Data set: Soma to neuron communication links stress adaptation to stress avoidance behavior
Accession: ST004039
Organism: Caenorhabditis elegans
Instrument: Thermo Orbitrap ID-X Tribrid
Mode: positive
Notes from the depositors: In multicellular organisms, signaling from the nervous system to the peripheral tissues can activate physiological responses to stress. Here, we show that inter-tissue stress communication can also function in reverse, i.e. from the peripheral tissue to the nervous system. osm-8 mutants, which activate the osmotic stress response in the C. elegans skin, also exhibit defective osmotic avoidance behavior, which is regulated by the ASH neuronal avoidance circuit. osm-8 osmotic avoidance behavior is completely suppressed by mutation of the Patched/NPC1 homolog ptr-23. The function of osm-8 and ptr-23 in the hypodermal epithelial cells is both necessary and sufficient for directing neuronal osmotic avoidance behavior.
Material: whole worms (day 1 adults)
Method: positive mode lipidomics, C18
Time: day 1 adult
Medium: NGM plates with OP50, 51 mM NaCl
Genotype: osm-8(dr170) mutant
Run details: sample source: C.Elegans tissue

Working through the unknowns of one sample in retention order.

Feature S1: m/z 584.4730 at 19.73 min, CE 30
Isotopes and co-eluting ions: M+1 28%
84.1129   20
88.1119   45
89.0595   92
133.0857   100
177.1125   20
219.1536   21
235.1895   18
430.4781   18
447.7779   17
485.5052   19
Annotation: Tentative composition C30H66NO9+. Confidence 0.69.

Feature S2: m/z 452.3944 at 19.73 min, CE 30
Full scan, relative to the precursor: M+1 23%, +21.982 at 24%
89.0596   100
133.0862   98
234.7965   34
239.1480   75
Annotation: Likely formula C24H50O6 ([M+NH4]+, ion C24H54NO6+). Confidence 0.71.
Chance of each structure for C24H50O6 [M+NH4]+: CCCCCCCCCCCCCCOCCOCCOCCOCCOCCO (26%) | not listed (74%)

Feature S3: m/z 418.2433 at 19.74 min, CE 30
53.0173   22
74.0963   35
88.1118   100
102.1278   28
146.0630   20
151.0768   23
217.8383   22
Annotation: Tentative formulas, best first: C20H36NO8+ (score 0.36, explains 53%). Small ions: 102.1278 C6H16N+, 88.1118 C5H14N+, 74.0963 C4H12N+. The spectrum may be mixed.

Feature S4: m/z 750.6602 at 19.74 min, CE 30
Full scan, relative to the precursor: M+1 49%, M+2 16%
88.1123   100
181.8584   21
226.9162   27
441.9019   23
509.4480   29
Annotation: Tentative composition C46H88NO6+. Confidence 0.72.

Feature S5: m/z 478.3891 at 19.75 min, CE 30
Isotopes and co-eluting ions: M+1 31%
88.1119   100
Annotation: Tentative composition C29H52NO4+. Likely class: Steroids and steroid derivatives. Confidence 0.81.

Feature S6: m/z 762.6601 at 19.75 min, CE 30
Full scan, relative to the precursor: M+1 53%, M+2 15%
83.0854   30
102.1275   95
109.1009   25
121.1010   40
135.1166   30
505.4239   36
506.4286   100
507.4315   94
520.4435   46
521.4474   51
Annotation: Composition C47H88NO6+; not identified further.

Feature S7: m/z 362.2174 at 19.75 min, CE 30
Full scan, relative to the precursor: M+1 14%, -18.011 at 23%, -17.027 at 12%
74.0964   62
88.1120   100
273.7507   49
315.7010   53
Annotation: Tentative composition C17H32NO7+. A better scan would help confirm this. Confidence 0.82.
Chance of each structure for C17H28O7 [M+NH4]+: [6-oxo-6-(2-prop-2-enoyloxyethoxy)hexyl] 6-hydroxyhexanoate, C=CC(=O)OCCOC(=O)CCCCCOC(=O)CCCCCO (19%) | not listed (81%)

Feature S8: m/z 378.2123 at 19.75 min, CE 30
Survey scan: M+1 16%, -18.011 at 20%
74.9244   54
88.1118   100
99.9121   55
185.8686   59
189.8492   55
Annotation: Tentative composition C17H32NO8+. A better scan would help confirm this. Much of the strong signal is not assigned to this ion.

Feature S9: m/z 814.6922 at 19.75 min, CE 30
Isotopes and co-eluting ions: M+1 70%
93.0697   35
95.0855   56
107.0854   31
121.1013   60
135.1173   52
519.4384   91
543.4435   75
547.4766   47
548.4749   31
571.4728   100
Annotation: Composition C51H92NO6+; not identified further. Likely class: Glycerolipids. Confidence 0.99.

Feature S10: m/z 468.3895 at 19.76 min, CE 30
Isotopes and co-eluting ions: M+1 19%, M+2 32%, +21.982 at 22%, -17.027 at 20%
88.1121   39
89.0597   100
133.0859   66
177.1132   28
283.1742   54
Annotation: Tentative composition C24H54NO7+. Confidence 0.72.

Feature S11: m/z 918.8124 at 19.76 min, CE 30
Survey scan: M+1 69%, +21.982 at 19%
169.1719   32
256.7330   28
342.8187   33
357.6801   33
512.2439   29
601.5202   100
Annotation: Tentative composition C57H108NO7+. A better scan would help confirm this. Much of the strong signal is not assigned to this ion.

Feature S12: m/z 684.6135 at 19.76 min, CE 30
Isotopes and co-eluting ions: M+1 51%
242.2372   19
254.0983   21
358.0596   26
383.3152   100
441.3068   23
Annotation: Likely formula C41H78O6 ([M+NH4]+, ion C41H82NO6+). Likely class: Glycerolipids. Confidence 0.72.

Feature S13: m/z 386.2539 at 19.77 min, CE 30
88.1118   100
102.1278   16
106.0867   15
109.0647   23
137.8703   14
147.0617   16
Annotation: Tentative composition C20H36NO6+. A better scan would help confirm this. Confidence 0.88. The spectrum may be mixed.

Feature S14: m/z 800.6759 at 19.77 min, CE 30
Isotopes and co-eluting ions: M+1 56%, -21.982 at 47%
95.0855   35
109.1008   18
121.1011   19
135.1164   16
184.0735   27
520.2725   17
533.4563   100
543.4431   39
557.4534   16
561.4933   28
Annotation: Tentative composition C50H90NO6+.

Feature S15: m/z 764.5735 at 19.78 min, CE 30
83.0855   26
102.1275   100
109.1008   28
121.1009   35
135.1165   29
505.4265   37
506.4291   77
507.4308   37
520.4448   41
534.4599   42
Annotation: Small ions: 135.1165 C10H15+, 121.1009 C9H13+, 109.1008 C8H13+, 102.1275 C6H16N+, 83.0855 C6H11+. The spectrum may be mixed.

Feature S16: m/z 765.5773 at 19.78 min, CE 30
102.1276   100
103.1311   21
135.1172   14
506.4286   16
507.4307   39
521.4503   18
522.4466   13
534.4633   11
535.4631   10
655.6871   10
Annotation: Small ions: 102.1276 C6H16N+. The spectrum may be mixed.

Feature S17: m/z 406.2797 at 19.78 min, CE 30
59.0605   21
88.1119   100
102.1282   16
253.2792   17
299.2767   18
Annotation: Tentative composition C20H40NO7+. This ion alone may not settle the call. Confidence 0.79. The spectrum may be mixed.

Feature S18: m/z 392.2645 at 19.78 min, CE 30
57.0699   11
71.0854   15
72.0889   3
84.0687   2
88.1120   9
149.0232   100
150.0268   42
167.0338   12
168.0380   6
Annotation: Tentative composition C19H38NO7+. This ion alone may not settle the call. Confidence 0.62. The spectrum may be mixed.

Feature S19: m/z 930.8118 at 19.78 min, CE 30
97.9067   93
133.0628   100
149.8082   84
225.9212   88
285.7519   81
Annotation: Composition C58H108NO7+; not identified further. A better scan would help confirm this. Much of the strong signal is not assigned to this ion. The spectrum may be mixed.

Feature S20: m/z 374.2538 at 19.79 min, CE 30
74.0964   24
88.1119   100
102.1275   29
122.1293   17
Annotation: Tentative composition C19H36NO6+. Confidence 0.57. The spectrum may be mixed.

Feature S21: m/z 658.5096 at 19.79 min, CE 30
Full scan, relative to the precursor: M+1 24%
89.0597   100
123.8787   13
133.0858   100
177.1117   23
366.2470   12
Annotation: Likely formula C33H68O11 ([M+NH4]+, ion C33H72NO11+). Confidence 0.72.
Chance of each structure for C33H68O11 [M+NH4]+: C13-Alcohol-10-ethoxylate, CCCCCCCCCCCCCOCCOCCOCCOCCOCCOCCOCCOCCOCCOCCO (18%) | not listed (82%)

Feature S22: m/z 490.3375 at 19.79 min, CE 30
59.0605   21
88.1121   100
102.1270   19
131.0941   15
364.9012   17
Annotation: Small ions: 88.1121 C5H14N+, 59.0605 C2H7N2+. The spectrum may be mixed.

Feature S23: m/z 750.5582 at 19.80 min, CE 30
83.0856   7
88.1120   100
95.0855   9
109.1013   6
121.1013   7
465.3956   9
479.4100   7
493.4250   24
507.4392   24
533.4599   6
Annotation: Small ions: 121.1013 C9H13+, 109.1013 C8H13+, 95.0855 C7H11+, 88.1120 C5H14N+, 83.0856 C6H11+. The spectrum may be mixed.

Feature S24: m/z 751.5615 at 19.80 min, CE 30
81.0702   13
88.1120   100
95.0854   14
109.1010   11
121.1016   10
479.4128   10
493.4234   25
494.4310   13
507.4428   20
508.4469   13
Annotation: Tentative formulas, best first: C46H75N2O6+ (score 0.11, explains 88%). Small ions: 109.1010 C8H13+, 95.0854 C7H11+, 88.1120 C5H14N+, 81.0702 C6H9+. The spectrum may be mixed.

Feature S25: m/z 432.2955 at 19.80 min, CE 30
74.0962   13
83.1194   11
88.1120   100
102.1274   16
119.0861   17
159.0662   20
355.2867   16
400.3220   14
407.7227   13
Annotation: Tentative composition C22H42NO7+. Confidence 0.72. The spectrum may be mixed.
Chance of each structure for C22H38O7 [M+NH4]+: Ascorbyl palmitate, CCCCCCCCCCCCCCCC(=O)OCC(O)C1OC(=O)C(O)=C1O (14%) | not listed (86%)

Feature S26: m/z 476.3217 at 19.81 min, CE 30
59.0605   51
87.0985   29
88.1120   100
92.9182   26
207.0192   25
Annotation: Small ions: 88.1120 C5H14N+, 59.0605 C2H7N2+. The spectrum may be mixed.

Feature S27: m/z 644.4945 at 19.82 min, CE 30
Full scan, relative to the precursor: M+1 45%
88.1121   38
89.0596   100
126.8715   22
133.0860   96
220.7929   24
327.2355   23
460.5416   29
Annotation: Tentative composition C32H70NO11+. Confidence 0.67.

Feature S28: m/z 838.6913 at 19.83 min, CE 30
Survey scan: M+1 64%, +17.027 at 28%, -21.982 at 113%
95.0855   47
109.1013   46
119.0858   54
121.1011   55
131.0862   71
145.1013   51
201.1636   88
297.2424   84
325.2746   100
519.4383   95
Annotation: Composition C53H92NO6+; not identified further. Likely class: Glycerolipids. Confidence 0.96.

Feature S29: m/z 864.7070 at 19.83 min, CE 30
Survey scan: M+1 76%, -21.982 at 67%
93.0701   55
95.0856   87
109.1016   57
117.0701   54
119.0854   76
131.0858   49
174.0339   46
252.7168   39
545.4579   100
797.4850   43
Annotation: Tentative composition C55H94NO6+. Confidence 0.75.

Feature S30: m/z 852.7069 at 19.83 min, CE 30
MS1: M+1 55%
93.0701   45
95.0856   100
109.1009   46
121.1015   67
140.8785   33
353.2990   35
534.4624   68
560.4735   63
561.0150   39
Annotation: Likely formula C54H90O6 ([M+NH4]+, ion C54H94NO6+). Likely class: Glycerolipids. Confidence 0.75.

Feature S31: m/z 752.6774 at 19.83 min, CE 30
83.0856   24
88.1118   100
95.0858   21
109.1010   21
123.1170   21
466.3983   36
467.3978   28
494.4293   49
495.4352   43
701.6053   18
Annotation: Composition C46H90NO6+; not identified further.

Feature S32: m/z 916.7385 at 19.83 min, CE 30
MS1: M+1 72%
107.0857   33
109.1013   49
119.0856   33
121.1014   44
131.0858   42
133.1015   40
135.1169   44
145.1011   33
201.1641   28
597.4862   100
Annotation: Tentative composition C59H98NO6+.

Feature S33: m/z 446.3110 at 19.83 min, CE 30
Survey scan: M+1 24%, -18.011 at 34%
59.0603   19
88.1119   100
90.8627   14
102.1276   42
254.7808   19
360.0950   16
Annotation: Small ions: 102.1276 C6H16N+, 88.1119 C5H14N+, 59.0603 C2H7N2+.

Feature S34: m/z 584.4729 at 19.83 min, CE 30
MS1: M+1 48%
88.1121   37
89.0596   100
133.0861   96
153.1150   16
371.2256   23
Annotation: Tentative composition C30H66NO9+. Confidence 0.72.
